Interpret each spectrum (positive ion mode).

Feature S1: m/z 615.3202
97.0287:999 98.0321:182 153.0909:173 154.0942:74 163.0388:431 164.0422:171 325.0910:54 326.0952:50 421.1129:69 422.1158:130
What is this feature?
[M+H]+ of C23H46N6O13; a weak lead is Neomycin, NCC1OC(OC2C(CO)OC(OC3C(O)C(N)CC(N)C3OC3OC(CN)C(O)C(O)C3N)C2O)C(N)C(O)C1O or something close to it. Class: Organooxygen compounds. Elutes at 429 s.
Structure candidates for C23H46N6O13 [M+H]+, most likely first: Neomycin, NCC1OC(OC2C(CO)OC(OC3C(O)C(N)CC(N)C3OC3OC(CN)C(O)C(O)C3N)C2O)C(N)C(O)C1O: 0.62; none of these: 0.38
Peak assignments: 97.0287 = C5H5O2+; 153.0909 = C9H13O2+; 326.0952 = C8H16N5O9+

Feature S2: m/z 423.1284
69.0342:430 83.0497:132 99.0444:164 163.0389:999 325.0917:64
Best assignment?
[M+H-H2O]+ of C20H24O11; a weak lead is C=C(CCO)C(=O)OCC1OC(OC(=O)C=Cc2ccc(O)c(O)c2)C(O)C(O)C1O or something close to it. Elutes at 433 s.
Structure candidates for C20H24O11 [M+H-H2O]+, most likely first: C=C(CCO)C(=O)OCC1OC(OC(=O)C=Cc2ccc(O)c(O)c2)C(O)C(O)C1O: 0.41; none of these: 0.59
Peak assignments: 69.0342 = C4H5O+; 83.0497 = C5H7O+; 99.0444 = C5H7O2+; 325.0917 = C15H17O8+ loss of C5H6O2

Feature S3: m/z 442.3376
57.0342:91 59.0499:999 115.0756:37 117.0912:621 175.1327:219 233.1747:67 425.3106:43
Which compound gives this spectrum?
[M+NH4]+ of C21H44O8, probably PPG (7), CC(O)COC(C)COC(C)COC(C)COC(C)COC(C)COC(C)CO. Class: Organooxygen compounds. Elutes at 373 s.
Structure candidates for C21H44O8 [M+NH4]+, most likely first: PPG (7), CC(O)COC(C)COC(C)COC(C)COC(C)COC(C)COC(C)CO: 0.86; CC(O)COCC(C)OCC(C)OCC(C)OCC(C)OCC(C)OCC(C)O: 0.03; none of these: 0.11
Peak assignments: 57.0342 = C3H5O+; 59.0499 = C3H7O+; 117.0912 = C6H13O2+; 175.1327 = C9H19O3+; 233.1747 = C12H25O4+; 425.3106 = C21H45O8+ loss of NH3

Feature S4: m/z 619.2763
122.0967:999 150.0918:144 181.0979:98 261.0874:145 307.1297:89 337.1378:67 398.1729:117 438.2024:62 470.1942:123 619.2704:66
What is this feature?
C33H39N4O8+; most likely C33H38N4O8 as [M+H]+. No structure assigned. Elutes at 368 s.
Peak assignments: 122.0967 = C8H12N+; 150.0918 = C9H12NO+; 181.0979 = C9H13N2O2+; 261.0874 = C13H13N2O4+; 307.1297 = C15H19N2O5+; 438.2024 = C24H28N3O5+; 619.2704 = C33H39N4O8+ precursor

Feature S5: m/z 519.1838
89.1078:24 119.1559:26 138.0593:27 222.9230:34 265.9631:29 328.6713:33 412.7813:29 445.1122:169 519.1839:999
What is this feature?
Composition C24H32NaO11+; not identified further. A better scan would help confirm this. Elutes at 382 s.

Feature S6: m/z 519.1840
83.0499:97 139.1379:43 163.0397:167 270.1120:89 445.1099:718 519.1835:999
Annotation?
Best ion formula, uncertain: C24H32NaO11+. Elutes at 351 s.
Peak assignments: 83.0499 = C5H7O+; 445.1099 = C20H22NaO10+ loss of C4H10O; 519.1835 = C24H32NaO11+ precursor

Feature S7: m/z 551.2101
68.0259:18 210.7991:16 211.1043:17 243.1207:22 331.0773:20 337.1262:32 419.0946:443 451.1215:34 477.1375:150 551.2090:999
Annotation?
Best ion formula, uncertain: C25H36NaO12+. Elutes at 348 s.
Peak assignments: 243.1207 = C10H20NaO5+; 337.1262 = C15H22NaO7+; 419.0946 = C18H20NaO10+; 451.1215 = C19H24NaO11+; 477.1375 = C21H26NaO11+ loss of C4H10O; 551.2090 = C25H36NaO12+ precursor

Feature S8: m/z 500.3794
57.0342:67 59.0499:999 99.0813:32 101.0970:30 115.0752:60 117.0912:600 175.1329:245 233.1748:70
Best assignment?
[M+NH4]+ of C24H50O9, probably PPG (8), CC(O)COC(C)COC(C)COC(C)COC(C)COC(C)COC(C)COC(C)CO. Class: Organooxygen compounds. Elutes at 397 s.
Structure candidates for C24H50O9 [M+NH4]+, most likely first: PPG (8), CC(O)COC(C)COC(C)COC(C)COC(C)COC(C)COC(C)COC(C)CO: 0.72; CC(O)COC(C)COC(C)COC(C)COCC(C)OCC(C)OCC(C)OCC(C)O: 0.06; none of these: 0.22
Peak assignments: 57.0342 = C3H5O+; 59.0499 = C3H7O+; 115.0752 = C6H11O2+; 117.0912 = C6H13O2+; 175.1329 = C9H19O3+; 233.1748 = C12H25O4+

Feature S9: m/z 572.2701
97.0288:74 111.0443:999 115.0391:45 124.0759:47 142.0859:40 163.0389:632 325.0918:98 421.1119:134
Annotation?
Best ion formula, uncertain: C25H43NNaO12+. This ion alone may not settle the call. Elutes at 357 s.
Peak assignments: 97.0288 = C5H5O2+; 111.0443 = C6H7O2+; 115.0391 = C5H7O3+; 124.0759 = C7H10NO+; 142.0859 = C7H12NO2+

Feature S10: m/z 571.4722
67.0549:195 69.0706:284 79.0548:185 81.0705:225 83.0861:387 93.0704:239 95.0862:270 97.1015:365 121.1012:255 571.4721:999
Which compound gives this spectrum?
Best ion formula, uncertain: C37H63O4+. Elutes at 419 s.
Peak assignments: 67.0549 = C5H7+; 69.0706 = C5H9+; 79.0548 = C6H7+; 81.0705 = C6H9+; 83.0861 = C6H11+; 93.0704 = C7H9+; 95.0862 = C7H11+; 97.1015 = C7H13+; 121.1012 = C9H13+; 571.4721 = C37H63O4+ precursor

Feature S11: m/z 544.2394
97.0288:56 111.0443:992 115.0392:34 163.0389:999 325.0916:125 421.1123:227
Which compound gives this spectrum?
C25H38NO12+; most likely C25H34O12 as [M+NH4]+. No structure assigned. Elutes at 357 s.
Peak assignments: 97.0288 = C5H5O2+; 111.0443 = C6H7O2+; 325.0916 = C15H17O8+

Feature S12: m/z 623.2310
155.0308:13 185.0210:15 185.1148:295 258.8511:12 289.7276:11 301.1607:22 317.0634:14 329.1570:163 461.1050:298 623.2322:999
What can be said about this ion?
Best ion formula, uncertain: C28H40NaO14+. Elutes at 350 s.
Peak assignments: 155.0308 = C5H8NaO4+; 185.0210 = C9H6NaO3+; 185.1148 = C8H18NaO3+; 317.0634 = C14H14NaO7+; 329.1570 = C14H26NaO7+; 461.1050 = C20H22NaO11+; 623.2322 = C28H40NaO14+ precursor

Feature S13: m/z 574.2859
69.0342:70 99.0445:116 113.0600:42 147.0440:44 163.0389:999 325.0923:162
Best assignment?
Formula candidates: C27H44NO12+ (84% of fragment height). If right, neutral C27H40O12, [M+NH4]+. Assuming C27H44NO12+: main product ions: 325.0923 C15H17O8+, 147.0440 C9H7O2+, 113.0600 C6H9O2+, 99.0445 C5H7O2+, 69.0342 C4H5O+. Elutes at 363 s.

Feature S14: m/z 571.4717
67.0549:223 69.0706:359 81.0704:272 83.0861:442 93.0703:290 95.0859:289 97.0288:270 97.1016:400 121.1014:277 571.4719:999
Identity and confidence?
Best ion formula, uncertain: C37H63O4+. Elutes at 442 s.
Peak assignments: 67.0549 = C5H7+; 69.0706 = C5H9+; 81.0704 = C6H9+; 83.0861 = C6H11+; 93.0703 = C7H9+; 95.0859 = C7H11+; 97.0288 = C5H5O2+; 97.1016 = C7H13+; 121.1014 = C9H13+; 571.4719 = C37H63O4+ precursor

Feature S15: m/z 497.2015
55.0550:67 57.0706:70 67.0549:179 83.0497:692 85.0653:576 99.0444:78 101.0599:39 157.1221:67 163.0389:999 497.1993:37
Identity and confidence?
Best ion formula, uncertain: C24H33O11+. Elutes at 434 s.
Peak assignments: 55.0550 = C4H7+; 57.0706 = C4H9+; 67.0549 = C5H7+; 83.0497 = C5H7O+; 85.0653 = C5H9O+; 99.0444 = C5H7O2+; 157.1221 = C9H17O2+; 497.1993 = C24H33O11+ precursor

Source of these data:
Source: Dicksonia antarctica
Instrument: Orbitrap Fusion
Material: leaf
Setting: botanical garden, adult live plants
Data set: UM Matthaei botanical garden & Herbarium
Tags: Plant peptides
